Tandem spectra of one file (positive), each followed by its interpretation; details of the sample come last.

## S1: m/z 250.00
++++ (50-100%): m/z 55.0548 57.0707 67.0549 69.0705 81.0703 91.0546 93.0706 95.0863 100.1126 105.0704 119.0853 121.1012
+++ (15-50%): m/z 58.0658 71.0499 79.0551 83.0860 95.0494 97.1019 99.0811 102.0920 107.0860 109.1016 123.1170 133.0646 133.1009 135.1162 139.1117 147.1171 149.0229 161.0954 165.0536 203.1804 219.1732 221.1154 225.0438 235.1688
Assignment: Small ions: 95.0494 C6H7O+. RT 10.5 min.

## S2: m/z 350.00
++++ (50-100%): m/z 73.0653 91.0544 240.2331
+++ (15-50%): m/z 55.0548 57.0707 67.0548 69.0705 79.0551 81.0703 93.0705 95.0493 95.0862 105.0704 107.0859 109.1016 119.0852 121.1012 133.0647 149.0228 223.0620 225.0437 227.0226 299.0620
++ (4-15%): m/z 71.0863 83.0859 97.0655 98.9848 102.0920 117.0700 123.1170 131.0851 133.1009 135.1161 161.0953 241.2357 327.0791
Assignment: Small ions: 123.1170 C9H15+, 119.0852 C9H11+, 117.0700 C9H9+, 109.1016 C8H13+, 107.0859 C8H11+, 105.0704 C8H9+, 95.0493 C6H7O+, 91.0544 C7H7+, 83.0859 C6H11+, 81.0703 C6H9+, 73.0653 C4H9O+. Often a marker: 91.0544 (benzyl or tropylium); isomers are possible. RT 10.5 min.

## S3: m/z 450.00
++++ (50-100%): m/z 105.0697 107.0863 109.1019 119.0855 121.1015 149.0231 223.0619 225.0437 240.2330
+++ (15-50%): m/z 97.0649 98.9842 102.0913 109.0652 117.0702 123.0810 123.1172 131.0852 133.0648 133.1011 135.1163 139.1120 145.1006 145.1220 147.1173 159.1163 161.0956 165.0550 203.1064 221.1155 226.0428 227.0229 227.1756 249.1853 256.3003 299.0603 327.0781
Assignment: Small ions: 147.1173 C11H15+, 145.1220 C8H17O2+, 139.1120 C9H15O+, 123.1172 C9H15+, 119.0855 C9H11+, 117.0702 C9H9+, 109.0652 C7H9O+, 105.0697 C8H9+, 102.0913 C5H12NO+, 97.0649 C6H9O+. RT 10.5 min.

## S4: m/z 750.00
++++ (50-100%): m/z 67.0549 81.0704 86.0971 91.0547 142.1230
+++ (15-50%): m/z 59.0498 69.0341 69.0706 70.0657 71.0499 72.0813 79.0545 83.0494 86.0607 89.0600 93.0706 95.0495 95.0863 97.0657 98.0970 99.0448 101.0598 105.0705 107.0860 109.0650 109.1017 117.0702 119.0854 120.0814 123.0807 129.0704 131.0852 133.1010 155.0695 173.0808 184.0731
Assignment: Small ions: 173.0808 C8H13O4+, 142.1230 C8H16NO+, 129.0704 C10H9+, 119.0854 C9H11+, 117.0702 C9H9+, 109.1017 C8H13+, 109.0650 C7H9O+, 107.0860 C8H11+, 101.0598 C5H9O2+, 95.0495 C6H7O+, 91.0547 C7H7+, 89.0600 C4H9O2+, 83.0494 C5H7O+, 81.0704 C6H9+, 79.0545 C6H7+. Often a marker: 91.0547 (benzyl or tropylium), 89.0600 (polyethylene glycol unit); isomers are possible. RT 10.5 min.

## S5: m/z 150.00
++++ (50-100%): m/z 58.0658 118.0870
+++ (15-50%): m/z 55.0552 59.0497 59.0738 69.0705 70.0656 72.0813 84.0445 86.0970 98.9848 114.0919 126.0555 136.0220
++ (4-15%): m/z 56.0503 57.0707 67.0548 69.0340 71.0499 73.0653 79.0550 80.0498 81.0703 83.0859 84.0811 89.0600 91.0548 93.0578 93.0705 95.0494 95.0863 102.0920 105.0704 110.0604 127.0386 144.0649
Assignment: Unknown. RT 10.5 min.

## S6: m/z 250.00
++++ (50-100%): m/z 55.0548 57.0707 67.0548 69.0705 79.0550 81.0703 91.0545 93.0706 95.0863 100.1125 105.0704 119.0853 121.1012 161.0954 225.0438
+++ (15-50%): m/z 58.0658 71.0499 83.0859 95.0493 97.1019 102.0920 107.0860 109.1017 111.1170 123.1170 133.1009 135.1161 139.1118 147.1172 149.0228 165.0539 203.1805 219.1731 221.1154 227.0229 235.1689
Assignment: Small ions: 95.0493 C6H7O+. RT 10.5 min.

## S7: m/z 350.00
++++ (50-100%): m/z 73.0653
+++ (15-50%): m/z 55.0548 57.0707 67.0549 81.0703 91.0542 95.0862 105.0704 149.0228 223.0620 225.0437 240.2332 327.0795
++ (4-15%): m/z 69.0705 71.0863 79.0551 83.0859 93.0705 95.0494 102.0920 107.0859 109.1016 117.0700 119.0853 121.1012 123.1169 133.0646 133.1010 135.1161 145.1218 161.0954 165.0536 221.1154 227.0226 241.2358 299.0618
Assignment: Small ions: 133.0646 C9H9O+, 123.1169 C9H15+, 119.0853 C9H11+, 117.0700 C9H9+, 109.1016 C8H13+, 107.0859 C8H11+, 105.0704 C8H9+, 95.0494 C6H7O+, 91.0542 C7H7+, 83.0859 C6H11+, 81.0703 C6H9+, 73.0653 C4H9O+. Often a marker: 91.0542 (benzyl or tropylium); isomers are possible. RT 10.5 min.

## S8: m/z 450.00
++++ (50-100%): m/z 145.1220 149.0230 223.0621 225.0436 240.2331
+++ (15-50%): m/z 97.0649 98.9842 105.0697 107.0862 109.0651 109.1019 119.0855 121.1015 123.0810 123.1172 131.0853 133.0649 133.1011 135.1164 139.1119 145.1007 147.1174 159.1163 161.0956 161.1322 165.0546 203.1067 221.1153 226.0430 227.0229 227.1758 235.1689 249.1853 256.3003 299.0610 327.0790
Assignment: Small ions: 161.1322 C12H17+, 147.1174 C11H15+, 145.1220 C8H17O2+, 139.1119 C9H15O+, 123.1172 C9H15+, 119.0855 C9H11+, 109.0651 C7H9O+, 105.0697 C8H9+, 97.0649 C6H9O+. RT 10.5 min.

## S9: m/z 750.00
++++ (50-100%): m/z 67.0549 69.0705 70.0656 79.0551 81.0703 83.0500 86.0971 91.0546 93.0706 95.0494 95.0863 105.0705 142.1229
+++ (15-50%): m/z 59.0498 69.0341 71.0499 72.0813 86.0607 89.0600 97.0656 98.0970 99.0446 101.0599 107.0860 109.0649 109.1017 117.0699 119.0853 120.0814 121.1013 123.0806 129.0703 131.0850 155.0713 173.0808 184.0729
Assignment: Small ions: 173.0808 C8H13O4+, 142.1229 C8H16NO+, 129.0703 C10H9+, 119.0853 C9H11+, 117.0699 C9H9+, 109.1017 C8H13+, 109.0649 C7H9O+, 107.0860 C8H11+, 101.0599 C5H9O2+, 95.0494 C6H7O+, 91.0546 C7H7+, 89.0600 C4H9O2+, 81.0703 C6H9+, 72.0813 C4H10N+, 70.0656 C4H8N+. Often a marker: 91.0546 (benzyl or tropylium), 89.0600 (polyethylene glycol unit), 70.0656 (proline immonium); isomers are possible. RT 10.5 min.

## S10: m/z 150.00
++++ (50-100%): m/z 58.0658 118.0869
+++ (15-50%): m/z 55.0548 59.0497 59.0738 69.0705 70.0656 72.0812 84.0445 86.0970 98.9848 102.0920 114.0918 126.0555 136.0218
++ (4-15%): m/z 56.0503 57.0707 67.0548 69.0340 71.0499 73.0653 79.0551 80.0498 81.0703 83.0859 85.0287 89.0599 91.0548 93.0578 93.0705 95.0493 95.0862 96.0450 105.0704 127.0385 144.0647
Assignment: Small ions: 85.0287 C4H5O2+. RT 10.5 min.

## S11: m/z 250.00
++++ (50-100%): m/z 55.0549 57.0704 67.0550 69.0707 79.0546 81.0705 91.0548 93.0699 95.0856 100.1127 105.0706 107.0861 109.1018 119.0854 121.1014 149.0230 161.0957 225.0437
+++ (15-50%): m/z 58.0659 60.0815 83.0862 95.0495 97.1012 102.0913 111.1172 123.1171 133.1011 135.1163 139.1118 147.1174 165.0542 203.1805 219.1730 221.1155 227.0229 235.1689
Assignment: Small ions: 95.0495 C6H7O+. RT 10.5 min.

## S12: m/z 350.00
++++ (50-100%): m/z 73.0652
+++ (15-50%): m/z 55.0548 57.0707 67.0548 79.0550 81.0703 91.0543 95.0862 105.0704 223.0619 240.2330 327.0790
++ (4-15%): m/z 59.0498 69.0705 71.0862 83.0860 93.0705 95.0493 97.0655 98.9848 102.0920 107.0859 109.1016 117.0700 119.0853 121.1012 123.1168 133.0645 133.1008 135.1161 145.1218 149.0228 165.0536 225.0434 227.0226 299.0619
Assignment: Small ions: 133.0645 C9H9O+, 123.1168 C9H15+, 119.0853 C9H11+, 109.1016 C8H13+, 107.0859 C8H11+, 105.0704 C8H9+, 95.0493 C6H7O+, 91.0543 C7H7+, 83.0860 C6H11+, 81.0703 C6H9+, 73.0652 C4H9O+. Often a marker: 91.0543 (benzyl or tropylium); isomers are possible. RT 10.5 min.

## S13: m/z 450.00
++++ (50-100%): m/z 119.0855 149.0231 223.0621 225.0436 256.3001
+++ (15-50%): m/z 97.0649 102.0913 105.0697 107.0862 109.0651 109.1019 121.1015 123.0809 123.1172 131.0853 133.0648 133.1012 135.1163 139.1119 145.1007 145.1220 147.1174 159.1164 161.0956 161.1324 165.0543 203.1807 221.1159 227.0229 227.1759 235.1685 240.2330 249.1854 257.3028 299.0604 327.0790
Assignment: Small ions: 161.1324 C12H17+, 147.1174 C11H15+, 145.1220 C8H17O2+, 139.1119 C9H15O+, 123.1172 C9H15+, 119.0855 C9H11+, 109.0651 C7H9O+, 105.0697 C8H9+, 102.0913 C5H12NO+, 97.0649 C6H9O+. RT 10.5 min.

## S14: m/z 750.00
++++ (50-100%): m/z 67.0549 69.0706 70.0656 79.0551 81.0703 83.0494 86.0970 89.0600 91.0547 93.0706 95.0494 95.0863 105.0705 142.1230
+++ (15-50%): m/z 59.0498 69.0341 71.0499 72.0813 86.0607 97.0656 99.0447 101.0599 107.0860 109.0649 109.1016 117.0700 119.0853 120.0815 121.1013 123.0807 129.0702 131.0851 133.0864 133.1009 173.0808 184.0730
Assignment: Small ions: 173.0808 C8H13O4+, 142.1230 C8H16NO+, 129.0702 C10H9+, 119.0853 C9H11+, 117.0700 C9H9+, 109.1016 C8H13+, 109.0649 C7H9O+, 107.0860 C8H11+, 101.0599 C5H9O2+, 95.0494 C6H7O+, 91.0547 C7H7+, 89.0600 C4H9O2+, 83.0494 C5H7O+, 81.0703 C6H9+, 72.0813 C4H10N+, 70.0656 C4H8N+. Often a marker: 91.0547 (benzyl or tropylium), 89.0600 (polyethylene glycol unit), 70.0656 (proline immonium); isomers are possible. RT 10.5 min.

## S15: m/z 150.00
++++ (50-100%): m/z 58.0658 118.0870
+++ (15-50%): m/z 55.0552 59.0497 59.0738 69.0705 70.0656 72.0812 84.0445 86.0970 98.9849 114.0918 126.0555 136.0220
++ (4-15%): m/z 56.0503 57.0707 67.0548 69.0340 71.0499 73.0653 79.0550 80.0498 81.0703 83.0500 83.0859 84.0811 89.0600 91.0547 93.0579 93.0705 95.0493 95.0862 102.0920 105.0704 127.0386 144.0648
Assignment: Unknown. RT 10.5 min.

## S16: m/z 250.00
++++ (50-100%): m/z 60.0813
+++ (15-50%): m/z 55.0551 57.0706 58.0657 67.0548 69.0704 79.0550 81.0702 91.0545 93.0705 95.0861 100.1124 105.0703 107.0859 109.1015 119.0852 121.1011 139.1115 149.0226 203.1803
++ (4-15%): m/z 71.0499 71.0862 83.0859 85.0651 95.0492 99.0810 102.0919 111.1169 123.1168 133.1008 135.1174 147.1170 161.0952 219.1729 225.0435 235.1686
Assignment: Small ions: 95.0492 C6H7O+. RT 10.5 min.

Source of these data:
Organism listed for the study: Water
Material: drinking water passive sampler extract
Method: in-house method, reversed-phase LC-HRMS
Accession: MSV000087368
